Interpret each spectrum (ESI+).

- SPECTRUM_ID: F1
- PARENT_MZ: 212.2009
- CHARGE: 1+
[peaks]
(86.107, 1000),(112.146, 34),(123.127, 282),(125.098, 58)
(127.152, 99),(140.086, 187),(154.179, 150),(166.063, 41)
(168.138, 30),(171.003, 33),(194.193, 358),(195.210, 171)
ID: Best ion formula, uncertain: C13H26NO+. A better scan would help confirm this. Much of the strong signal is not assigned to this ion. RT = 33.7 min

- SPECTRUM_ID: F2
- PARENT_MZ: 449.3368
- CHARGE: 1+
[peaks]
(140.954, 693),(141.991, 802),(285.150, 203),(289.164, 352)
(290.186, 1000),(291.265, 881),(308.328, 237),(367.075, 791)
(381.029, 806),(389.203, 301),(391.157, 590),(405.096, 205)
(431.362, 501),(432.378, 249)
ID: Best ion formula, uncertain: C26H45N2O4+. A better scan would help confirm this. Much of the strong signal is not assigned to this ion. RT = 33.4 min

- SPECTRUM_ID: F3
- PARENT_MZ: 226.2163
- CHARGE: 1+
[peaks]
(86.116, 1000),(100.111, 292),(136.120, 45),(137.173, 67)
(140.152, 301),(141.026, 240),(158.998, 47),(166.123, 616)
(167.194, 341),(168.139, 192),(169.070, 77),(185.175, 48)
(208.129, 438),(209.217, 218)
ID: Best ion formula, uncertain: C14H28NO+. A better scan would help confirm this. Much of the strong signal is not assigned to this ion. RT = 32.9 min

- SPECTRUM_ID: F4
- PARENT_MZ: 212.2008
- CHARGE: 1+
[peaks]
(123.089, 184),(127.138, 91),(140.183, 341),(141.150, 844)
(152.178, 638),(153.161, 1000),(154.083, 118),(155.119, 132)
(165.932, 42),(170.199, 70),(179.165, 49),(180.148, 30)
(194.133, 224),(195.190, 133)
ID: Best ion formula, uncertain: C13H26NO+. A better scan would help confirm this. Much of the strong signal is not assigned to this ion. RT = 33.3 min

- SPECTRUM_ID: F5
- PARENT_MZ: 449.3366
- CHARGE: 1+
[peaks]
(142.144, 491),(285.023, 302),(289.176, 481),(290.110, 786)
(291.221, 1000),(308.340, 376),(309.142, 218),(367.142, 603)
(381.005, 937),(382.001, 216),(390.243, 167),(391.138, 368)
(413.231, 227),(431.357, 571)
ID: Best ion formula, uncertain: C26H45N2O4+. A better scan would help confirm this. Much of the strong signal is not assigned to this ion. RT = 33.6 min

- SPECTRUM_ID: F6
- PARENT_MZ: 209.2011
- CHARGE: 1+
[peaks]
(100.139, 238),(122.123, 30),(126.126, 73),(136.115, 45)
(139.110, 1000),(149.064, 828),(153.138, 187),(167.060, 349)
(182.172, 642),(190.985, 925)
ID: Mass differences fit C4H8 to 153.138. Small ions: 153.138 C9H17N2+. RT = 33.0 min

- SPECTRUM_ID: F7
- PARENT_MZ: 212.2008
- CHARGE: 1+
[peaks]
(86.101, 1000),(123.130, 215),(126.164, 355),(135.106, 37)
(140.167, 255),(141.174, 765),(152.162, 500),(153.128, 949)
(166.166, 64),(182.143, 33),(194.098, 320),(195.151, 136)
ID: Best ion formula, uncertain: C13H26NO+. A better scan would help confirm this. Much of the strong signal is not assigned to this ion. RT = 33.5 min

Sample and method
Species: Homo sapiens
MS platform: LTQ Orbitrap Velos
Run details: treatment: mock infection; strain: Huh7 cell line; method: positive ion mode lipidomics, LC-MS/MS; material: cultured cells (lipid extract); time: 24 h post infection
Dataset: A global lipid map defines a network essential for Zika virus replication
